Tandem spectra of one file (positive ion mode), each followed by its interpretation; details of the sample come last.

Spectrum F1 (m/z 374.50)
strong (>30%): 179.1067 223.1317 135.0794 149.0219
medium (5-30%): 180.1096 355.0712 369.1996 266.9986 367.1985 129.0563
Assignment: Likely siloxane background ion. A better scan would help confirm this. RT 13.3 min.

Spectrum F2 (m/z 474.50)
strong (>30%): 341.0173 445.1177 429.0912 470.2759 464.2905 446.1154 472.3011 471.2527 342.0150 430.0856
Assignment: Likely siloxane background ion. A better scan would help confirm this. RT 13.3 min.

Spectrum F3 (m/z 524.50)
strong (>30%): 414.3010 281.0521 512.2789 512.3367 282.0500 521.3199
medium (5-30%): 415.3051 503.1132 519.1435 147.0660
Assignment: Likely siloxane background ion. A better scan would help confirm this. RT 13.3 min.

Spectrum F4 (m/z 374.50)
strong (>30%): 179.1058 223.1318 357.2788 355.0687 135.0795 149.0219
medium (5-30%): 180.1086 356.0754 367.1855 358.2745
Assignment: Likely siloxane background ion. A better scan would help confirm this. RT 13.3 min.

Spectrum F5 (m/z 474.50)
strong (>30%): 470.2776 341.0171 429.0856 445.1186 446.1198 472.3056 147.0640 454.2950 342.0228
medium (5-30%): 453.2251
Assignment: Likely siloxane background ion. A better scan would help confirm this. RT 13.3 min.

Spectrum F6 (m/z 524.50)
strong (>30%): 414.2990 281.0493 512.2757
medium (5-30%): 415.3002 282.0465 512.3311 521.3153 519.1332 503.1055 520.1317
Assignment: Likely siloxane background ion. A better scan would help confirm this. RT 13.3 min.

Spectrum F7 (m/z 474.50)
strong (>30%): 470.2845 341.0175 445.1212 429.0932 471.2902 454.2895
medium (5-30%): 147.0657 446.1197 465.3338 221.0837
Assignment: Likely siloxane background ion. A better scan would help confirm this. RT 13.3 min.

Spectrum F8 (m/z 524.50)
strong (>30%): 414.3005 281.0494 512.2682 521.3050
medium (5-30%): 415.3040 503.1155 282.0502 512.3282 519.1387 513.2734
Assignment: Likely siloxane background ion. A better scan would help confirm this. RT 13.3 min.

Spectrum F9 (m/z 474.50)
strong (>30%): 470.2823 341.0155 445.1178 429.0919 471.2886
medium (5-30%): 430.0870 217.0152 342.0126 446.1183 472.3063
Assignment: Likely siloxane background ion. A better scan would help confirm this. RT 13.4 min.

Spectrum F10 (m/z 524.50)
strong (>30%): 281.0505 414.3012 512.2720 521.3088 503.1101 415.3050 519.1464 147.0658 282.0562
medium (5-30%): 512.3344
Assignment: Likely siloxane background ion. A better scan would help confirm this. RT 13.4 min.

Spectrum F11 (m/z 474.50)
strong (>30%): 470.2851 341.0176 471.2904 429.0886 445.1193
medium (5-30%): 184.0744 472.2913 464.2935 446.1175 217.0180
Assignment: Likely siloxane background ion. A better scan would help confirm this. RT 13.4 min.

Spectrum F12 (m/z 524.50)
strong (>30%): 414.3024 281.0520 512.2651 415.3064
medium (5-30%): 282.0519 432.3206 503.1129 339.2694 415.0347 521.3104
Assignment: Likely siloxane background ion. A better scan would help confirm this. RT 13.4 min.

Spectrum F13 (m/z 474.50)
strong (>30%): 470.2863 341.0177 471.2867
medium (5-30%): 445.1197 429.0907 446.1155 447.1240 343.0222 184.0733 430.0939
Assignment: Likely siloxane background ion. A better scan would help confirm this. RT 13.4 min.

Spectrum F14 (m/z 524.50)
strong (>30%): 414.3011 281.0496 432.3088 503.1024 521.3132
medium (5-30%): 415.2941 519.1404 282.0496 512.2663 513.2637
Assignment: Likely siloxane background ion. A better scan would help confirm this. RT 13.4 min.

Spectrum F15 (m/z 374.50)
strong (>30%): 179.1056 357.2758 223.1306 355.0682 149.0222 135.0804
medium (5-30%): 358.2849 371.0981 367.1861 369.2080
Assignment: Likely siloxane background ion. A better scan would help confirm this. RT 13.4 min.

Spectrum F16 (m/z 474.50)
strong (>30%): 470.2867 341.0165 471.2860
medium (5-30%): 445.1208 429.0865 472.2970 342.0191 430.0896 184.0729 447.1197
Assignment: Likely siloxane background ion. A better scan would help confirm this. RT 13.4 min.

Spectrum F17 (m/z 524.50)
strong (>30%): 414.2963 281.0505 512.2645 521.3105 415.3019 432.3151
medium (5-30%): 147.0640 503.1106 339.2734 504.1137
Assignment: Likely siloxane background ion. A better scan would help confirm this. RT 13.4 min.

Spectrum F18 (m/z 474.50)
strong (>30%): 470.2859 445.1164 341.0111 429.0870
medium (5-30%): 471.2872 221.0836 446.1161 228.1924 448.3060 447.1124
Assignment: Likely siloxane background ion. A better scan would help confirm this. RT 13.4 min.

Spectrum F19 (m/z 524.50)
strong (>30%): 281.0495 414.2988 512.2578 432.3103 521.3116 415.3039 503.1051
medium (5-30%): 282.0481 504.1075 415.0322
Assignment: Likely siloxane background ion. A better scan would help confirm this. RT 13.4 min.

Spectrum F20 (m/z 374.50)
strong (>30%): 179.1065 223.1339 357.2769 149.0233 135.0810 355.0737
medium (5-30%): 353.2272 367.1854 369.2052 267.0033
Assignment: Likely siloxane background ion. A better scan would help confirm this. RT 13.4 min.

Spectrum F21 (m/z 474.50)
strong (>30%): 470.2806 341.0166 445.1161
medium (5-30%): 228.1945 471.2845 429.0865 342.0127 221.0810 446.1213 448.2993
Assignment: Likely siloxane background ion. A better scan would help confirm this. RT 13.4 min.

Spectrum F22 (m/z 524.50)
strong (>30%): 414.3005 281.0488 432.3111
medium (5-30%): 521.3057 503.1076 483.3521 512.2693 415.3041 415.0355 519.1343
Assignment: Likely siloxane background ion. A better scan would help confirm this. RT 13.4 min.

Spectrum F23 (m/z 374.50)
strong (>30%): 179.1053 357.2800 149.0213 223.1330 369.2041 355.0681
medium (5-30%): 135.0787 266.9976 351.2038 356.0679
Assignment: Likely siloxane background ion. A better scan would help confirm this. RT 13.4 min.

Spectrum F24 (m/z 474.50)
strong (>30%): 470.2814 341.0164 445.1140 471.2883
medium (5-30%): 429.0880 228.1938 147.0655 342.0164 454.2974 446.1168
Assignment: Likely siloxane background ion. A better scan would help confirm this. RT 13.4 min.

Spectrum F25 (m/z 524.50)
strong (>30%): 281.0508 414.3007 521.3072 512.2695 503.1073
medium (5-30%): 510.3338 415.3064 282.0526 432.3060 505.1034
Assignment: Likely siloxane background ion. A better scan would help confirm this. RT 13.4 min.

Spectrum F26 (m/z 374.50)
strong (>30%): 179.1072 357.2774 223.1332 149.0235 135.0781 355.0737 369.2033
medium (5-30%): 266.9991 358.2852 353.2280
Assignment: Likely siloxane background ion. A better scan would help confirm this. RT 13.4 min.

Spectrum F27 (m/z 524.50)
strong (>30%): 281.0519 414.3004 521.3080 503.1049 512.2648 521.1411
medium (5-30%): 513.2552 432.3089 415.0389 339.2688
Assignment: Likely siloxane background ion. A better scan would help confirm this. RT 13.4 min.

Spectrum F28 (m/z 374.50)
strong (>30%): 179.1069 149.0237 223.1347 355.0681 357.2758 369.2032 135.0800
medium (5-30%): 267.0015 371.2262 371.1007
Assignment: Likely siloxane background ion. A better scan would help confirm this. RT 13.4 min.

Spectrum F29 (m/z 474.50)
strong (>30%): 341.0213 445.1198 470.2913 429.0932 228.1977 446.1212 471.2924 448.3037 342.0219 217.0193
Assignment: Likely siloxane background ion. A better scan would help confirm this. RT 13.4 min.

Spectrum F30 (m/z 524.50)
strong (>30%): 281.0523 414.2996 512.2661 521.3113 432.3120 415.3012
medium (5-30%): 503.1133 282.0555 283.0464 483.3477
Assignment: Likely siloxane background ion. A better scan would help confirm this. RT 13.4 min.

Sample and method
Organism: Homo sapiens
Instrument: TripleTOF 5600+
Study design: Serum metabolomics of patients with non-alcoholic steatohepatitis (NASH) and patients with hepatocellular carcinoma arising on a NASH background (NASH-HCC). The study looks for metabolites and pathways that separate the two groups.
Method: SWATH positive mode
Material: serum
Clinical group: NASH with hepatocellular carcinoma
Title: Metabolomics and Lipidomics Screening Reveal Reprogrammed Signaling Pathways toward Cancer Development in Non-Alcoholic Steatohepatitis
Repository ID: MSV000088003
